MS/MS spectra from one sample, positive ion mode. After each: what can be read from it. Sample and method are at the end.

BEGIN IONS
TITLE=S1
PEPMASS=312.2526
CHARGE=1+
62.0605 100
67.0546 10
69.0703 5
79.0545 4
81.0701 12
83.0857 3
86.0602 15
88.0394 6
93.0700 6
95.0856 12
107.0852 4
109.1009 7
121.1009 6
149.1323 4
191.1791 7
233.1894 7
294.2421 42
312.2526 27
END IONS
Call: A weak lead: NAE 16:2;O, C18H33NO3, [M+H]+. Retention 699 s.

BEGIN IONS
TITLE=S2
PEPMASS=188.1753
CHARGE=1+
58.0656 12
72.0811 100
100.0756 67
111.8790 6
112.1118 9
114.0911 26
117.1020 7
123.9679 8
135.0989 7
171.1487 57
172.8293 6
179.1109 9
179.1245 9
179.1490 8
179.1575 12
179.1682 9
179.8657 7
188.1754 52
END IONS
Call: [M+H]+ of C9H21N3O; probably N8-Acetylspermidine, CC(=O)NCCCCNCCCN or a near isomer. Likely class: Carboximidic acids and derivatives. Retention 699 s.
Candidates for C9H21N3O [M+H]+, with the chance of each: 0.30 N1-Acetylspermidine, CC(=O)NCCCNCCCCN; 0.06 N8-Acetylspermidine, CC(=O)NCCCCNCCCN; 0.64 none of these

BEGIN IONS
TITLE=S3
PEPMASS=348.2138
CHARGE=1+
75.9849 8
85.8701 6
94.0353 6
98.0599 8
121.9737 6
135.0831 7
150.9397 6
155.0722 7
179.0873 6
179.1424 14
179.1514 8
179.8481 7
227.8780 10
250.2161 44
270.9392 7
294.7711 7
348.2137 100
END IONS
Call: Composition C18H31NNaO4+; not identified further. Another ion of the same compound would help confirm this. Retention 700 s.

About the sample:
Study design: Untargeted comparative metabolomics of C. elegans wild type and hacl-1 alpha-oxidation mutants, including citronellic acid supplementation and cyclopropane-lipid-deficient bacterial diet. These runs are pooled samples used for MS/MS acquisition.
Sample metadata: method: positive ionization, MS/MS, C18 HPLC-HRMS; run type: pooled QC
Project: Comparative metabolomics with Metaboseek reveals functions of peroxisomal alpha-oxidation in C. elegans
Repository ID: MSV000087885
